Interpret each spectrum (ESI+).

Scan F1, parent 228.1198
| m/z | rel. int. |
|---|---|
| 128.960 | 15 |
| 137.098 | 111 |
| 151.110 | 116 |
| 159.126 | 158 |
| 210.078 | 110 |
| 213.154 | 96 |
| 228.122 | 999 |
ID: Tentatively Dexpanthenol, CC(C)(CO)C(O)C(=O)NCCCO (C9H19NO4, [M+Na]+). Another ion of the same compound would help confirm this. Confidence 0.67. Observed at 247 s.
Peaks: 228.122 precursor; 151.110 C8H16NaO+ (loss of CH3NO3); 137.098 C9H13O+ (loss of H6NNaO3)

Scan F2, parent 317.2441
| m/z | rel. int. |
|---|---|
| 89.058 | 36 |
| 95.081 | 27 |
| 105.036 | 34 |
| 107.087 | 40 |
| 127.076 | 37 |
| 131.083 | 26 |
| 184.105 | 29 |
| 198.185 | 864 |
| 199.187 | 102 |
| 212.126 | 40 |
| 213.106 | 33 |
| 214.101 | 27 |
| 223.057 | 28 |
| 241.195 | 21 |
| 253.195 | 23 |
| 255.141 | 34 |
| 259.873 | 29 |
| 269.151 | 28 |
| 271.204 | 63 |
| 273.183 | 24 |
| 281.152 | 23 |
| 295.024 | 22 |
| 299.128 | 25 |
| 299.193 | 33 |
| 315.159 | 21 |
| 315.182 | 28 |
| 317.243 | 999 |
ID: Likely 2-[2-(decanoylamino)ethyl-(2-hydroxyethyl)amino]acetic acid, CCCCCCCCCC(=O)NCCN(CCO)CC(=O)O (C16H32N2O4, [M+H]+). Class: Carboxylic acids and derivatives. A better scan would help confirm this. Confidence 0.72. Observed at 236 s.
Ranked candidates for C16H32N2O4 [M+H]+: 0.72 2-[2-(decanoylamino)ethyl-(2-hydroxyethyl)amino]acetic acid, CCCCCCCCCC(=O)NCCN(CCO)CC(=O)O; 0.28 none of these
Peaks: 317.243 precursor; 271.204 C14H27N2O3+ (loss of C2H6O); 198.185 C12H24NO+ (loss of C4H9NO3); 127.076 C7H11O2+ (loss of C9H22N2O2); 107.087 C8H11+

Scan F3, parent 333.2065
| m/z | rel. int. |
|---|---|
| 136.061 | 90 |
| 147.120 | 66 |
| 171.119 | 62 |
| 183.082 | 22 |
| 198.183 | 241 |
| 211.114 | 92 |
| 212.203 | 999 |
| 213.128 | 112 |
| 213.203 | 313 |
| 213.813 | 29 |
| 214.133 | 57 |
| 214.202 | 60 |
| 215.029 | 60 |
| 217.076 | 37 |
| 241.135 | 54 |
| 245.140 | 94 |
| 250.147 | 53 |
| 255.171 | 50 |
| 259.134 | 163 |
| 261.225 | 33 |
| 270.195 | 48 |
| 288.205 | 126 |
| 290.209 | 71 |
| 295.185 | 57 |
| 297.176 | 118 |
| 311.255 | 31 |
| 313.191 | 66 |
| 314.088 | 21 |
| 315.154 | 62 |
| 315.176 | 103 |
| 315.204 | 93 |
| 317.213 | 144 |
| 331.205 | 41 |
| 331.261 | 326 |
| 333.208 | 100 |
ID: Best ion formula, uncertain: C20H29O4+. A better scan would help confirm this. Much of the strong signal is not assigned to this ion. Observed at 254 s.

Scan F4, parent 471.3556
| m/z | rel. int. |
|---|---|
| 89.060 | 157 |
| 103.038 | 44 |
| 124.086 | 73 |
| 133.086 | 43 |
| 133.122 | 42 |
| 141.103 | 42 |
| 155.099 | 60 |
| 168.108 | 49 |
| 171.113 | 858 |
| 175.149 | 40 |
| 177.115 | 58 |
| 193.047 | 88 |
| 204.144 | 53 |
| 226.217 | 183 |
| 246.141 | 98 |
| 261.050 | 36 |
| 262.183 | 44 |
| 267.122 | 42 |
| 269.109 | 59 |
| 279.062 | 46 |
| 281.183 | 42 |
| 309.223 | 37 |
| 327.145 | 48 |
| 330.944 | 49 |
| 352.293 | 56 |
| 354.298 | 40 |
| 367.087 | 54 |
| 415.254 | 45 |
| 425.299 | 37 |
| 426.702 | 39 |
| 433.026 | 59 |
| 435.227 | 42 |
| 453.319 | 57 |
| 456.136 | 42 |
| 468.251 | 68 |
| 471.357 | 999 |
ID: Low-mass fragments fit 103.038 C4H7O3+, 89.060 C4H9O2+. Observed at 248 s.

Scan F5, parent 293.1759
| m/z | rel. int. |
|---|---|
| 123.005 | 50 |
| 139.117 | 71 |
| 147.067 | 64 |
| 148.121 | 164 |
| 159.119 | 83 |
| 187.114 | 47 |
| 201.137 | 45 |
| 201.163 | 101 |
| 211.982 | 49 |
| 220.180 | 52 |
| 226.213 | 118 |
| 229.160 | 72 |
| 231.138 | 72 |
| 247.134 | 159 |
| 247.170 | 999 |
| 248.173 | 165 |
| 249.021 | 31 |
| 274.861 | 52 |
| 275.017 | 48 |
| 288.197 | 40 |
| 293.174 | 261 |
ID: Best ion formula, uncertain: C17H25O4+. Confidence 0.79. Observed at 237 s.
Peaks: 293.174 precursor; 247.170 C16H23O2+ (loss of CH2O2); 247.134 C15H19O3+ (loss of C2H6O); 231.138 C15H19O2+ (loss of C2H6O2); 229.160 C16H21O+ (loss of CH2O2 + H2O); 201.163 C15H21+ (loss of C2H4O4); 147.067 C6H11O4+ (loss of C11H14)

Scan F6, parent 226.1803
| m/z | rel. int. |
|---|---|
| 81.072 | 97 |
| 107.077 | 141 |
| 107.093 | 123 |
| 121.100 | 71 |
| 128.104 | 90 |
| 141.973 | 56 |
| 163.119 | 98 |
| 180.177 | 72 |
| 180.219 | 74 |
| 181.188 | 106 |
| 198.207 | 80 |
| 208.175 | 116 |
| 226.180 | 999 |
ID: Composition C13H24NO2+; not identified further. A better scan would help confirm this. Observed at 245 s.

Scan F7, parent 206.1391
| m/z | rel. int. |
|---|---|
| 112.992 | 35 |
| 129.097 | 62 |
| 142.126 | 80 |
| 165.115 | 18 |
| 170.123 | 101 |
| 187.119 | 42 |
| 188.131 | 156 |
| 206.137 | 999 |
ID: Ion C9H20NO4+, likely [M+H]+ of C9H19NO4; structure open. Observed at 239 s.

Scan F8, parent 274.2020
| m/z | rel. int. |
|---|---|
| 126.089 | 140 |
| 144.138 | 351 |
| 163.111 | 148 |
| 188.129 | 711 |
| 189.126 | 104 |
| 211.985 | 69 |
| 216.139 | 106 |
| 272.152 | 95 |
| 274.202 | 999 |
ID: Best ion formula, uncertain: C14H28NO4+. A better scan would help confirm this. Confidence 0.62. Observed at 220 s.
Peaks: 274.202 precursor; 189.126 C13H17O+ (loss of CH11NO3); 188.129 C9H18NO3+ (loss of C5H10O); 163.111 C11H15O+ (loss of C3H13NO3); 144.138 C8H18NO+ (loss of C6H10O3)

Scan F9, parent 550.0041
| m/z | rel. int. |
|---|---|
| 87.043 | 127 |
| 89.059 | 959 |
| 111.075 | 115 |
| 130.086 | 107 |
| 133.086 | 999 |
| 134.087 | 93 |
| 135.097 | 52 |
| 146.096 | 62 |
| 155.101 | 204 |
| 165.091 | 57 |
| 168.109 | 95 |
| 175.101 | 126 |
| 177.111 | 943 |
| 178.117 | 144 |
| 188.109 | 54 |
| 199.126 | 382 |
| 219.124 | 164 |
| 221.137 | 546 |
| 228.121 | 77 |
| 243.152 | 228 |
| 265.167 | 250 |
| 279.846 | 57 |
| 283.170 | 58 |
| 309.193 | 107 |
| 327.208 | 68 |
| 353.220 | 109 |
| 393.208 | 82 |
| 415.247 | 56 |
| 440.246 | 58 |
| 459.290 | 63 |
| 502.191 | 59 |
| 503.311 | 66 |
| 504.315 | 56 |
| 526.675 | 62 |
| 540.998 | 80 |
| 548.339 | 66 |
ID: Low-mass fragments fit 89.059 C4H9O2+, 87.043 C4H7O2+. Observed at 232 s.

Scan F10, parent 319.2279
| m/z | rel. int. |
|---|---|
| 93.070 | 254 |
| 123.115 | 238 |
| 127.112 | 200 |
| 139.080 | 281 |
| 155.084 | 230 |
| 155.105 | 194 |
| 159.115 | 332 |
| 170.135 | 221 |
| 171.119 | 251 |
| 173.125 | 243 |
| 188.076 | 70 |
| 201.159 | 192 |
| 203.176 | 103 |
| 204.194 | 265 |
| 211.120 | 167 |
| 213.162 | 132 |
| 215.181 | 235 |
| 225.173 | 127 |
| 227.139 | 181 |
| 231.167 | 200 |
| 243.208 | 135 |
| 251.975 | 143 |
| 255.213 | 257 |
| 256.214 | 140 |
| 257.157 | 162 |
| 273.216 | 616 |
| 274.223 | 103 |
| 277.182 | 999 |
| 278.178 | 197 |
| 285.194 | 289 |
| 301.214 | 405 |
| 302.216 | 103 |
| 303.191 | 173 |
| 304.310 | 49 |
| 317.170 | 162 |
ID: Best ion formula, uncertain: C20H31O3+. Observed at 258 s.

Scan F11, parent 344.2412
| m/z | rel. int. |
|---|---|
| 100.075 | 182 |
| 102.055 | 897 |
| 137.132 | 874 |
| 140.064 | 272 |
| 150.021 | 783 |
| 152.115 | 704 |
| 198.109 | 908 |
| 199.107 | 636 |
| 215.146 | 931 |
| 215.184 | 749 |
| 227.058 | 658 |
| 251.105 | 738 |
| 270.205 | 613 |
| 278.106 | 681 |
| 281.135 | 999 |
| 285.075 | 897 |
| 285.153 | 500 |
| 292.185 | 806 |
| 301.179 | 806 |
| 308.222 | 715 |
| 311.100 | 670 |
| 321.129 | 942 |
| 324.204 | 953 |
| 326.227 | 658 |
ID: Precursor loses 2 H2O to 308.222. Low-mass fragments fit 102.055 C4H8NO2+. Observed at 248 s.

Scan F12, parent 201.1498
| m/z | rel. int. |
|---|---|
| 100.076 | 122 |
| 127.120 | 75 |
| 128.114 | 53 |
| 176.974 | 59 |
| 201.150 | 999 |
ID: Best ion formula, uncertain: C11H21O3+. A better scan would help confirm this. Observed at 249 s.

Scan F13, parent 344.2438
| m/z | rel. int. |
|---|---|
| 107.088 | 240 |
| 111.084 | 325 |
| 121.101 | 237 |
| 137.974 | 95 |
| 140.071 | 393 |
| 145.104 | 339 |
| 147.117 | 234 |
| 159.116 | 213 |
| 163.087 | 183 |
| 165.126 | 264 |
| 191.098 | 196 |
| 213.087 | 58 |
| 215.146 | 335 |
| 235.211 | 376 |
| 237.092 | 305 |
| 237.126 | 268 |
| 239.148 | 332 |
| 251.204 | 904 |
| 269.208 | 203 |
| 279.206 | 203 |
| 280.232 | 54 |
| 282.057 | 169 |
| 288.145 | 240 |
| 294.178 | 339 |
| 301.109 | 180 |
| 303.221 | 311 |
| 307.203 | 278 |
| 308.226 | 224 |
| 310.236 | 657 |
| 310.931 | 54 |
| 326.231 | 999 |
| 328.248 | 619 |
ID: Best ion formula, uncertain: C18H34NO5+. Much of the strong signal is not assigned to this ion. Observed at 230 s.

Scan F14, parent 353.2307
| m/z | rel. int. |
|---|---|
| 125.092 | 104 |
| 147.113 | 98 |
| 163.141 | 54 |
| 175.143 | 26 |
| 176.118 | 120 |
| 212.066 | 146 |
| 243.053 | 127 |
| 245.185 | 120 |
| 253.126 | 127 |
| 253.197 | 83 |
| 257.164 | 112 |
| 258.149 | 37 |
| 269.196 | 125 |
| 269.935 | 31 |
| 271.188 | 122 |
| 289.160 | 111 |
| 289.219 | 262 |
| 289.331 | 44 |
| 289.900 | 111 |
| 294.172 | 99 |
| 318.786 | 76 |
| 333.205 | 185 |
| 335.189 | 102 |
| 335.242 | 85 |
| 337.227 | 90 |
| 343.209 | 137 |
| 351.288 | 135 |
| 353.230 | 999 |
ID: Best ion formula, uncertain: C20H33O5+. A better scan would help confirm this. Observed at 253 s.

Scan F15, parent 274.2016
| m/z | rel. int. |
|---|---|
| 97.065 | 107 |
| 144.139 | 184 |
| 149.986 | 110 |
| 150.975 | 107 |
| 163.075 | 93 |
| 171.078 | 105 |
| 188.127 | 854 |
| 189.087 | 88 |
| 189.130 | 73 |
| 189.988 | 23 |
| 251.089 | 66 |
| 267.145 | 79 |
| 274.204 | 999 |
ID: Best ion formula, uncertain: C14H28NO4+. A better scan would help confirm this. Confidence 0.82. Observed at 231 s.
Peaks: 274.204 precursor; 188.127 C9H18NO3+ (loss of C5H10O); 144.139 C8H18NO+ (loss of C6H10O3); 97.065 C6H9O+ (loss of C8H19NO3)

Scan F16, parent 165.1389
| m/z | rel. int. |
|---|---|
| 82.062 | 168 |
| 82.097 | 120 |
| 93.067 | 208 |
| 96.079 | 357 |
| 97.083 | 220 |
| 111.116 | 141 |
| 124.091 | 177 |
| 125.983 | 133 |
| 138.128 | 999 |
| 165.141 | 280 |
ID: Composition C10H17N2+; not identified further. A better scan would help confirm this. Observed at 261 s.

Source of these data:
Sample origin: Homo sapiens
Instrument: maXis
Preparation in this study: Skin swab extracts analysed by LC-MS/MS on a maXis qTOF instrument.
Material: skin swab extract
Dataset: skin swabs
Tags: skin swabs, lesions
Accession: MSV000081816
